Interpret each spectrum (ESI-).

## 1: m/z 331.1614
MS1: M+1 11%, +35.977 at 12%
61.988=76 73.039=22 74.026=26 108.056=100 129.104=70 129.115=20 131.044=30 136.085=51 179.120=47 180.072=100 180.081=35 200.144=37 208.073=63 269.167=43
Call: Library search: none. Formula: undetermined. Low-mass fragments fit 108.056 C5H6N3-. Elutes at 4.9 min. CE 30.

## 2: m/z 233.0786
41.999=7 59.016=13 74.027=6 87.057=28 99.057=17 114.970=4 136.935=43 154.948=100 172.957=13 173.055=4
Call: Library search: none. Formula: undetermined. Low-mass fragments fit 99.057 C4H7N2O-, 87.057 C3H7N2O-. Elutes at 5.1 min. CE 30.

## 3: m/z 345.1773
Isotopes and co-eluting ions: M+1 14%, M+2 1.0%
42.003=10 59.014=71 [C2H3O2-] 73.041=20 [C2H5N2O-] 88.043=94 138.058=45 143.122=37 187.109=100 [C8H15N2O3-] 200.141=54 [C9H18N3O2-] 244.135=12
Call: Tentative composition C14H25N4O6-. Confidence 0.73. Elutes at 5.0 min. CE 30.

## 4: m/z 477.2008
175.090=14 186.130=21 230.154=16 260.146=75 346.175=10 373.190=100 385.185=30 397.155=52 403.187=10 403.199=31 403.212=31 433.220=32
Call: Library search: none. Tentative formulas, best first: C20H34N2O9P- 0.10. Losses from the precursor: C2H2O3 to 403.199. The spectrum may be mixed. Elutes at 5.2 min. CE 30.

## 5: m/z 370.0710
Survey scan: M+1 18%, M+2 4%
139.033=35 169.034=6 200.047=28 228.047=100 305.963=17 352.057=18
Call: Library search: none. Tentative formulas, best first: C14H16N3O7S- 0.75. The first would be C14H17N3O7S as [M-H]-. Assuming C14H16N3O7S-: fragments: 200.047 C10H6N3O2-, 139.033 C6H7N2S-. Elutes at 5.1 min. CE 30.

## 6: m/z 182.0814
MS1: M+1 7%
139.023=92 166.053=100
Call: Tentative composition C9H12NO3-. This ion alone may not settle the call. Much of the strong signal is not assigned to this ion. Elutes at 5.3 min. CE 30.

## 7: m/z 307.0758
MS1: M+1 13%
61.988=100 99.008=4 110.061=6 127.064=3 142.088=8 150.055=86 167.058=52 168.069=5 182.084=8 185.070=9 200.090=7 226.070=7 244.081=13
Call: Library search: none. Tentative formulas, best first: C14H15N2O4S- 0.72. Assuming C14H15N2O4S-: fragment formulas: 150.055 C8H8NO2-, 110.061 C6H8NO-. Elutes at 5.3 min. CE 30.

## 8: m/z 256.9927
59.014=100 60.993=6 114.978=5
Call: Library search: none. Tentative formulas, best first: C9H5O9- 0.09. Low-mass fragments fit 59.014 C2H3O2-. The spectrum may be mixed. Elutes at 5.4 min. CE 30.

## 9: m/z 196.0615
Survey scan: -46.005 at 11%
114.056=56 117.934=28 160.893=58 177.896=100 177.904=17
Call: Ion formula C9H10NO4-; adduct and structure open. Much of the strong signal is not assigned to this ion. Elutes at 5.0 min. CE 30.

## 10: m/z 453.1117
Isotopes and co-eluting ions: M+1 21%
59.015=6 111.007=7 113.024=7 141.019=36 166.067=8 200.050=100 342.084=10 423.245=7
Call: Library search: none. Formula: undetermined. Low-mass fragments fit 166.067 C12H8N-, 113.024 C5H5O3-. Elutes at 5.0 min. CE 30.

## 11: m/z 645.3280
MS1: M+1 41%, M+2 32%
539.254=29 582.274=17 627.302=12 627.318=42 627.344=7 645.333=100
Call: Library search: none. Tentative formulas, best first: C36H45N4O7- 0.10. Losses from the precursor: H2O to 627.318. Elutes at 5.0 min. CE 30.

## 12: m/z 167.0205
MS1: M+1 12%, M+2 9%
41.999=100 [CNO-] 69.005=27 69.010=14 [C2HN2O-] 97.005=33 [C3HN2O2-] 124.016=49 [C4H2N3O2-] 146.961=40 148.969=94
Call: Tentatively Uric acid, O=c1[nH]c(=O)c2[nH]c(O)nc2[nH]1 (C5H4N4O3, [M-H]-). Confidence 0.69. Elutes at 5.2 min. CE 30.
Possible structures for C5H4N4O3 [M-H]- (probability): Uric acid, O=c1[nH]c(=O)c2[nH]c(O)nc2[nH]1 (0.69); none of these (0.31)

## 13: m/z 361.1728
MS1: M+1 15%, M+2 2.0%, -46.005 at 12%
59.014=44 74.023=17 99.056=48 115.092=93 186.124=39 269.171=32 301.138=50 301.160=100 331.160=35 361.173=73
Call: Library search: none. Formula: undetermined. Low-mass fragments fit 99.056 C4H7N2O-, 59.014 C2H3O2-. Elutes at 5.2 min. CE 30.

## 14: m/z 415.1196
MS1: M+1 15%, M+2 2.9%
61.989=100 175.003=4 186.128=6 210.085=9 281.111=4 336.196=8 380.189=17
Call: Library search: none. Tentative formulas, best first: C13H23N2O13- 0.42. Elutes at 5.3 min. CE 30.

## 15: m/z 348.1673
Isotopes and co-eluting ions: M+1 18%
153.061=22 153.070=18 [C12H9-] 233.106=100 [C13H15NO3-•]
Call: Tentative composition C16H22N5O4-. Confidence 0.71. Elutes at 5.2 min. CE 30.
Possible structures for C16H23N5O4 [M-H]- (probability): O=C(NC(Cc1cnc[nH]1)C(=O)N1CCCC1C(=O)O)C1CCCN1 (0.26); NC(Cc1cnc[nH]1)C(=O)N1CCCC1C(=O)N1CCCC1C(=O)O (0.04); none of these (0.70)

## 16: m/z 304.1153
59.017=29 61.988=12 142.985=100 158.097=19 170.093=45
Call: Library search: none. Tentative formulas, best first: C11H18N3O7- 0.53. Low-mass fragments fit 170.093 C7H12N3O2-, 158.097 C11H12N-. Elutes at 5.2 min. CE 30.

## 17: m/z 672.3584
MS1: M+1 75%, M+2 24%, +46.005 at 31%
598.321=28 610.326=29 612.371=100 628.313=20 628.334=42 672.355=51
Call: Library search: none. Tentative formulas, best first: C34H58NO8S2- 0.22. Elutes at 5.0 min. CE 30.

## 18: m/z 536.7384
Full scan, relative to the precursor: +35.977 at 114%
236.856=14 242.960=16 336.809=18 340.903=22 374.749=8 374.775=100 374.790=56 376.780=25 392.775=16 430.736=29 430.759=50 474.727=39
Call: Reads as inorganic or metal-containing ion. A better scan would help confirm this. Confidence 0.78. Elutes at 5.4 min. CE 30.

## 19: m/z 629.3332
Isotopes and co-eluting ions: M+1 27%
514.294=1 [C30H42O7-•] 567.328=2 585.279=2 585.327=3 599.322=5 [C34H47O9-] 611.326=3 [C35H47O9-] 627.350=1 629.334=100 [C35H49O10- precursor]
Call: Likely formula C35H50O10 ([M-H]-, ion C35H49O10-). A better scan would help confirm this. Confidence 0.76. Elutes at 5.1 min. CE 30.
Possible structures for C35H50O10 [M-H]- (probability): CC(C)C(C)C(O)C1OC2CC3(O)C4=CC(=O)C5C(c6ccc(O)c(O)c6)C(O)C(O)CC5(C)C4CCC3(C)C2C1(O)CCO (0.30); CC(C)C(C)C(O)C1OC2CC3(O)C4=CC(=O)C5C(c6cc(O)cc(O)c6)C(O)C(O)CC5(C)C4CCC3(C)C2C1(O)CCO (0.14); none of these (0.56)

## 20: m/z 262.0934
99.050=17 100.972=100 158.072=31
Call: Tentative composition C10H16NO7-. This ion alone may not settle the call. Much of the strong signal is not assigned to this ion. Elutes at 5.2 min. CE 30.

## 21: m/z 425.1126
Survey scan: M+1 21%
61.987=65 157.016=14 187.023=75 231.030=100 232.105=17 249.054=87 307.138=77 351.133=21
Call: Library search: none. Tentative formulas, best first: C17H21N4O7S- 0.14. Elutes at 5.1 min. CE 30.

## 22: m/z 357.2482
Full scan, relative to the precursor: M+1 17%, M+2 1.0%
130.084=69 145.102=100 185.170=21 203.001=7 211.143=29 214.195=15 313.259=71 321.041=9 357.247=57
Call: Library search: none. Formula: undetermined. Losses from the precursor: CO2 to 313.259. Low-mass fragments fit 145.102 C11H13-. Elutes at 5.2 min. CE 30.

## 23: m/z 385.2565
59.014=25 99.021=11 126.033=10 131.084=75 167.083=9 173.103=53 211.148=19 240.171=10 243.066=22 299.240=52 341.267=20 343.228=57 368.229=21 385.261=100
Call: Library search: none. Formula: undetermined. Losses from the precursor: NH3 to 368.229, CO2 to 341.267. Low-mass fragments fit 59.014 C2H3O2-. Elutes at 5.0 min. CE 30.

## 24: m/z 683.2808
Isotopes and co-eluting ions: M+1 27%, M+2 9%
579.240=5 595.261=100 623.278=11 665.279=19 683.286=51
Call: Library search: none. Tentative formulas, best first: C39H43N2O7S- 0.08. Elutes at 5.3 min. CE 30.

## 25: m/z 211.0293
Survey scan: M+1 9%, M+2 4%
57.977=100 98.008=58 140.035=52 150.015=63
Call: Ion formula C7H7N4O2S-; adduct and structure open. A better scan would help confirm this. Elutes at 5.2 min. CE 30.

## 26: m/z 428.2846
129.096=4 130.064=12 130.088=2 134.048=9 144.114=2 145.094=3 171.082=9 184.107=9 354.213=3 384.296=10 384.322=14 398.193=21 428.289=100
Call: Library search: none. Formula: undetermined. Losses from the precursor: CO2 to 384.296. Low-mass fragments fit 144.114 C6H14N3O-, 130.088 C6H12NO2-. The spectrum may be mixed. Elutes at 5.2 min. CE 30.

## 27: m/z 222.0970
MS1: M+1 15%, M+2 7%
60.994=100 [CHO3-]
Call: Tentative composition C8H16NO6-. Confidence 0.64. Elutes at 5.2 min. CE 30.

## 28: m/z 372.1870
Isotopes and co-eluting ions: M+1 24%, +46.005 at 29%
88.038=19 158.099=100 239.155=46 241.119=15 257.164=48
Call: Tentative composition C15H26N5O6-. A better scan would help confirm this. Elutes at 5.3 min. CE 30.

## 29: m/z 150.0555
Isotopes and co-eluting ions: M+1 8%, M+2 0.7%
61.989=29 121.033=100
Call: Ion formula C8H8NO2-; adduct and structure open. A better scan would help confirm this. Much of the strong signal is not assigned to this ion. Elutes at 5.3 min. CE 30.

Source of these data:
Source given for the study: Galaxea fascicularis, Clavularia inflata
MS platform: ABI Sciex 6600 TripleTOF
Study design: Two symbiotic corals, the stony coral Galaxea fascicularis and the soft coral Clavularia inflata, were exposed to acute heat stress (33 °C for 72 h) or kept at 27 °C. Whole holobiont metabolomes were compared to identify lineage-specific thermal responses.
Method: HILIC, negative mode
Treatment: control (27 °C)
Material: whole coral holobiont
Time: 72 h
Run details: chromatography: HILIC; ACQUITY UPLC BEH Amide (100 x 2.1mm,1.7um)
Title: Lineage-Specific Thermal Tolerance Mechanisms in Stony and Soft Corals: Insights from Photophysiology and Metabolomics
Accession: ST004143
